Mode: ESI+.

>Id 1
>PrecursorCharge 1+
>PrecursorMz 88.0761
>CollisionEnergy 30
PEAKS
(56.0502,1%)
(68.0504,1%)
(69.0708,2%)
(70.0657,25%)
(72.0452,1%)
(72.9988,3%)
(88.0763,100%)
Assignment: The ion is C4H10NO+. Retention time: 9.2 min.
Possible structures (probability): Diethanolamine, OCCNCCO as [M+H-H2O]+: 0.28; 1,2-dimethylaziridin-2-ol, CN1CC1(C)O as [M+H]+: 0.05; 2-(1-Aziridinyl)ethanol, OCCN1CC1 as [M+H]+: 0.04; other: 0.63
Peaks: 56.0502: C3H6N+; 70.0657: C4H8N+; 88.0763: precursor

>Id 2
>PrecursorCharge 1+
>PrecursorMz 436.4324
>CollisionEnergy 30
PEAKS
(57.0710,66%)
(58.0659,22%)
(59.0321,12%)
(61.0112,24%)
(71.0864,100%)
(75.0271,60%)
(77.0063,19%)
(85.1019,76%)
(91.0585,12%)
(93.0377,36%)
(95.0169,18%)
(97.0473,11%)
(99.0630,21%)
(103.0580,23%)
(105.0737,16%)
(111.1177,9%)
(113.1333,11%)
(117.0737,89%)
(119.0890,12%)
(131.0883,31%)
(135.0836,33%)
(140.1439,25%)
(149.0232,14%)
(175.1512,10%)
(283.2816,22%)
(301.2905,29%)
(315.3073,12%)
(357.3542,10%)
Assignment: Small ions: 140.1439 C9H18N+, 113.1333 C8H17+, 111.1177 C8H15+, 85.1019 C6H13+. Retention time: 9.2 min.

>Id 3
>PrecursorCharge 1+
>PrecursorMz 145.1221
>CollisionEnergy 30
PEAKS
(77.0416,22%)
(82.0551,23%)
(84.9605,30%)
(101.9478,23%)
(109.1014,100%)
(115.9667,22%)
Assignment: The ion is C8H17O2+. Much of the strong signal is not assigned to this ion. Retention time: 9.3 min.

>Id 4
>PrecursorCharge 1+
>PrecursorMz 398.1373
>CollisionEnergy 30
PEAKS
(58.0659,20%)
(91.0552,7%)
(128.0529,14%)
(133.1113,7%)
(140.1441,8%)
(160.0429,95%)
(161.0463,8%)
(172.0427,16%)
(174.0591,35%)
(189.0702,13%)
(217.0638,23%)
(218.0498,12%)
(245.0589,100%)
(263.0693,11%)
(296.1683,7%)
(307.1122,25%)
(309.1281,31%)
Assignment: Tentative composition C17H24N3O6S+. This ion alone may not settle the call. Retention time: 9.3 min.
Peaks: 58.0659: C3H8N+; 91.0552: C7H7+; 128.0529: C6H10NS+; 140.1441: C9H18N+; 160.0429: C6H10NO2S+; 172.0427: C7H10NO2S+; 174.0591: C7H12NO2S+; 218.0498: C8H12NO4S+; 263.0693: C15H9N3O2+•; 307.1122: C15H19N2O3S+; 309.1281: C15H21N2O3S+

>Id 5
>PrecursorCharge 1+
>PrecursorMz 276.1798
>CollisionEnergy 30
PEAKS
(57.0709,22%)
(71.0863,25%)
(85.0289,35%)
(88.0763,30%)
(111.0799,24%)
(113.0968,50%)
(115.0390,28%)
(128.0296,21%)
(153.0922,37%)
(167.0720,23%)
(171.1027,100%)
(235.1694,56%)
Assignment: Tentative composition C13H26NO5+. Retention time: 9.3 min.
Peaks: 57.0709: C4H9+; 71.0863: C5H11+; 85.0289: C4H5O2+; 88.0763: C4H10NO+; 111.0799: C7H11O+; 113.0968: C7H13O+; 115.0390: C5H7O3+; 171.1027: C9H15O3+

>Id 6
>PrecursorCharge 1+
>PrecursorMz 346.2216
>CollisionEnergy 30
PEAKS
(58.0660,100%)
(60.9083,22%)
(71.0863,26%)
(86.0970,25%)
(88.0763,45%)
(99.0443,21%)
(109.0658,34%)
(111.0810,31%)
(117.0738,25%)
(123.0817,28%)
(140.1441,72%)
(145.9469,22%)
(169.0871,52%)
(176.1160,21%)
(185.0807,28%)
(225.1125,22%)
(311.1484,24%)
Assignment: Tentative composition C17H32NO6+. Retention time: 9.3 min.
Peaks: 58.0660: C3H8N+; 71.0863: C5H11+; 86.0970: C5H12N+; 88.0763: C4H10NO+; 99.0443: C5H7O2+; 109.0658: C7H9O+; 111.0810: C7H11O+; 123.0817: C8H11O+; 140.1441: C9H18N+; 169.0871: C9H13O3+; 185.0807: C9H13O4+

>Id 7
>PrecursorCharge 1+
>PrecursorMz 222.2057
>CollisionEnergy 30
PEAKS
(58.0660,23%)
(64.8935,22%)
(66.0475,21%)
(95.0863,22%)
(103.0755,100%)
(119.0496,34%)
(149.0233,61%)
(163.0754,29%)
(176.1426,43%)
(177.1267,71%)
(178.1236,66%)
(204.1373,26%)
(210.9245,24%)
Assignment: No confident match or formula. Retention time: 9.3 min.

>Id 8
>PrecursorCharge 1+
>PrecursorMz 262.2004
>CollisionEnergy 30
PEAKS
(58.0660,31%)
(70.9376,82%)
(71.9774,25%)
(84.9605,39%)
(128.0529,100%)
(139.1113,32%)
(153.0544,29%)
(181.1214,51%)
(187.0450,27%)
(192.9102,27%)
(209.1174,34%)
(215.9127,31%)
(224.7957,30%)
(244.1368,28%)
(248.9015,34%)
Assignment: Tentative composition C13H28NO4+. This scan alone may not settle the call. Much of the strong signal is not assigned to this ion. Retention time: 9.3 min.

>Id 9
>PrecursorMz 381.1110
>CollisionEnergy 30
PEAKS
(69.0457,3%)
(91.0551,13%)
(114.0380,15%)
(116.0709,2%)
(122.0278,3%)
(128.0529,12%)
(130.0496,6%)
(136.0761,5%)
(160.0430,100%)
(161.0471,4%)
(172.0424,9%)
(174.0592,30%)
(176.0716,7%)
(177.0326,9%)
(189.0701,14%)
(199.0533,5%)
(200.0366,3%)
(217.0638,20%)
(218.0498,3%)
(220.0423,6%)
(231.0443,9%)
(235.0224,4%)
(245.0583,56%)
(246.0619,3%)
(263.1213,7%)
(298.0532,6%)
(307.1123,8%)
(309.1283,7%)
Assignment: Likely formula C17H20N2O6S ([M+H]+, ion C17H21N2O6S+). Likely class: Carboxylic acids and derivatives. Retention time: 9.3 min.
Possible structures for C17H20N2O6S [M+H]+ (probability): CC1(C)SC(C(NC(=O)Cc2ccccc2)C(=O)O)N(C=O)C1C(=O)O: 0.43; other: 0.57
Peaks: 91.0551: C7H7+; 114.0380: C5H8NS+; 128.0529: C6H10NS+; 130.0496: C5H8NO3+; 136.0761: C8H10NO+; 160.0430: C6H10NO2S+; 172.0424: C7H10NO2S+; 174.0592: C7H12NO2S+; 176.0716: C10H10NO2+; 177.0326: C5H9N2O3S+; 263.1213: C14H19N2OS+; 307.1123: C15H19N2O3S+; 309.1283: C15H21N2O3S+

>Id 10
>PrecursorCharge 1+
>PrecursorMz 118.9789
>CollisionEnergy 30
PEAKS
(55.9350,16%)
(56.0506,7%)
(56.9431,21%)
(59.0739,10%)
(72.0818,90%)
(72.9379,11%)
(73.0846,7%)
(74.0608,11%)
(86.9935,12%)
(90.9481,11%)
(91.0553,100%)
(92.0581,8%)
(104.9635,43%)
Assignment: Reads as inorganic or metal-containing ion. This scan alone may not settle the call. Retention time: 9.3 min.

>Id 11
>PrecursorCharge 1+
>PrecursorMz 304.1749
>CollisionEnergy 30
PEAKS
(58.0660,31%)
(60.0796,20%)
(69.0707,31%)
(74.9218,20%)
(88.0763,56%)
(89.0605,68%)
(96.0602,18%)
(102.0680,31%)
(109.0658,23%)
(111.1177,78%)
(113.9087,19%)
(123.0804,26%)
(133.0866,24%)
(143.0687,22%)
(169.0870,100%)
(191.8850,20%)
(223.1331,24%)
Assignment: Tentative composition C14H26NO6+. Retention time: 9.4 min.
Peaks: 58.0660: C3H8N+; 69.0707: C5H9+; 88.0763: C4H10NO+; 89.0605: C4H9O2+; 109.0658: C7H9O+; 111.1177: C8H15+; 123.0804: C8H11O+; 133.0866: C6H13O3+; 169.0870: C9H13O3+; 223.1331: C13H19O3+

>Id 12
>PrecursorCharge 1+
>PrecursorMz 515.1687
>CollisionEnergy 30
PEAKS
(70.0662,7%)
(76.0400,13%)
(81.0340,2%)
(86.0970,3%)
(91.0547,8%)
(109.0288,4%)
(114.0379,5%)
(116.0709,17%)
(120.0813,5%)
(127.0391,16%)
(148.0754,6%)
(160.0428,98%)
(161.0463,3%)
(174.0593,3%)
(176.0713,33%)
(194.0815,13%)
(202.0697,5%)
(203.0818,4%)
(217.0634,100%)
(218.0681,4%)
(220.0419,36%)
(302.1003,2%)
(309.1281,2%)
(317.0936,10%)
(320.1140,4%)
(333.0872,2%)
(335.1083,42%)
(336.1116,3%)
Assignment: Neutral losses: C6H12O6 to 335.1083. Small ions: 127.0391 C6H7O3+, 120.0813 C8H10N+, 116.0709 C5H10NO2+, 91.0547 C7H7+, 76.0400 C2H6NO2+. Retention time: 9.4 min.

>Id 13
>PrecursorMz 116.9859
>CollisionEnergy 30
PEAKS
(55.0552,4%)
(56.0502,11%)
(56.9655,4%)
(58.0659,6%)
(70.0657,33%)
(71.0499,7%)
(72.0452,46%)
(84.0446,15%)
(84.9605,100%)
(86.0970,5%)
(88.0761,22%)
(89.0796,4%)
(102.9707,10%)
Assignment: Neutral losses: CH4O to 84.9605. Retention time: 9.4 min.

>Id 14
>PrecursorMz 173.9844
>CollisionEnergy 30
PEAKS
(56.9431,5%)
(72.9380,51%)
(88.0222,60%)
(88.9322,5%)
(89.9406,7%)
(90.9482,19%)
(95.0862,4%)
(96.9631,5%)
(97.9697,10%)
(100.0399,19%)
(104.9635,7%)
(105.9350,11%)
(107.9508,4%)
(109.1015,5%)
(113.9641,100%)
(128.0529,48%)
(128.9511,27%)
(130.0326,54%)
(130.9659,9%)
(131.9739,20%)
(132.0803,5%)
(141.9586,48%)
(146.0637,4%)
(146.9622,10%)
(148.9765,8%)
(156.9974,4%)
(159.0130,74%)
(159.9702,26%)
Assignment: Reads as inorganic or metal-containing ion. Retention time: 9.4 min.

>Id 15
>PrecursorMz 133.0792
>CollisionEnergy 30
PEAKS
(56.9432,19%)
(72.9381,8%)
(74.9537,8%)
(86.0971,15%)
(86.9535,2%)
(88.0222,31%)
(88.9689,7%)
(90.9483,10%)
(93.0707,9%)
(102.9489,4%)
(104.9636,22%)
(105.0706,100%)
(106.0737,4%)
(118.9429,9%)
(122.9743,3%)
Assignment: Tentative composition C5H13N2S+. Much of the strong signal is not assigned to this ion. Retention time: 9.4 min.

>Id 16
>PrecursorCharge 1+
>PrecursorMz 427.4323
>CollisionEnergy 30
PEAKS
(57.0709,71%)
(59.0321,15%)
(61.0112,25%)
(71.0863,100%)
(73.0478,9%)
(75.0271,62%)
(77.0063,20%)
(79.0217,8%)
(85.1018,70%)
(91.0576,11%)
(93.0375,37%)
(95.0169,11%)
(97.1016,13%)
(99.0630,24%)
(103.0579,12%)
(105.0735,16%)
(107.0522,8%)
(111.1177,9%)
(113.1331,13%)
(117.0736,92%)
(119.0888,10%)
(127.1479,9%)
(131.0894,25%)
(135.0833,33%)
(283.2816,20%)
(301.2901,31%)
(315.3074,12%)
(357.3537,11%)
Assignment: Small ions: 113.1331 C8H17+, 111.1177 C8H15+, 97.1016 C7H13+, 85.1018 C6H13+, 71.0863 C5H11+. Retention time: 9.4 min.

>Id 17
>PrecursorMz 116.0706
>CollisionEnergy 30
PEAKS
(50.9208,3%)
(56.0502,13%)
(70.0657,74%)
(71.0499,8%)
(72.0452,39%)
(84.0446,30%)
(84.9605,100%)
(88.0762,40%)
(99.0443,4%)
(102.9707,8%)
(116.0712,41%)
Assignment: Likely formula C5H9NO2 ([M+H]+, ion C5H10NO2+). Retention time: 9.4 min.
Peaks: 56.0502: C3H6N+; 70.0657: C4H8N+; 71.0499: C4H7O+; 72.0452: C3H6NO+; 84.0446: C4H6NO+; 88.0762: C4H10NO+; 99.0443: C5H7O2+; 116.0712: precursor

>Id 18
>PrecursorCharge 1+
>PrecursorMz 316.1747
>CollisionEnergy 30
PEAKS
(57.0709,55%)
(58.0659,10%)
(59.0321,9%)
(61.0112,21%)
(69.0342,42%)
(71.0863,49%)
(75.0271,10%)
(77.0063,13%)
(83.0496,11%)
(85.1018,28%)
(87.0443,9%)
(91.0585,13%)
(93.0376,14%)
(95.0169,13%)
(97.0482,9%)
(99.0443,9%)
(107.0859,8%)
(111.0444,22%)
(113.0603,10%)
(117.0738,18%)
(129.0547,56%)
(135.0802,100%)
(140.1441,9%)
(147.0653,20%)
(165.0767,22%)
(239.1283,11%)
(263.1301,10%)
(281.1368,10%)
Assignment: Likely formula C15H22O6 ([M+NH4]+, ion C15H26NO6+). Retention time: 9.4 min.
Peaks: 57.0709: C4H9+; 69.0342: C4H5O+; 71.0863: C5H11+; 83.0496: C5H7O+; 85.1018: C6H13+; 87.0443: C4H7O2+; 99.0443: C5H7O2+; 107.0859: C8H11+; 111.0444: C6H7O2+; 113.0603: C6H9O2+; 129.0547: C6H9O3+; 135.0802: C9H11O+; 147.0653: C6H11O4+; 165.0767: C6H13O5+; 239.1283: C13H19O4+

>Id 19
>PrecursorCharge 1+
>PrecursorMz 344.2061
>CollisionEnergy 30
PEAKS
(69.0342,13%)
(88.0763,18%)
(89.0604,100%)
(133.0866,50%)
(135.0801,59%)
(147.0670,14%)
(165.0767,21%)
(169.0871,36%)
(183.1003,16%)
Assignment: Likely formula C17H26O6 ([M+NH4]+, ion C17H30NO6+). Retention time: 9.4 min.
Peaks: 69.0342: C4H5O+; 89.0604: C4H9O2+; 133.0866: C6H13O3+; 135.0801: C9H11O+; 165.0767: C6H13O5+; 169.0871: C9H13O3+

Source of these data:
Sample origin: Homo sapiens
Instrument: Agilent 6545 QTOF
Preparation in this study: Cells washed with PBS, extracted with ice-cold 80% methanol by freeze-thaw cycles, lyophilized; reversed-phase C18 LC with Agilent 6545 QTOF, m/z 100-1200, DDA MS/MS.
Strain: MDA-MB-231
Material: breast cancer cells
Genotype: KDM2B knockdown (shKDM2B)
Extract: 80% methanol
This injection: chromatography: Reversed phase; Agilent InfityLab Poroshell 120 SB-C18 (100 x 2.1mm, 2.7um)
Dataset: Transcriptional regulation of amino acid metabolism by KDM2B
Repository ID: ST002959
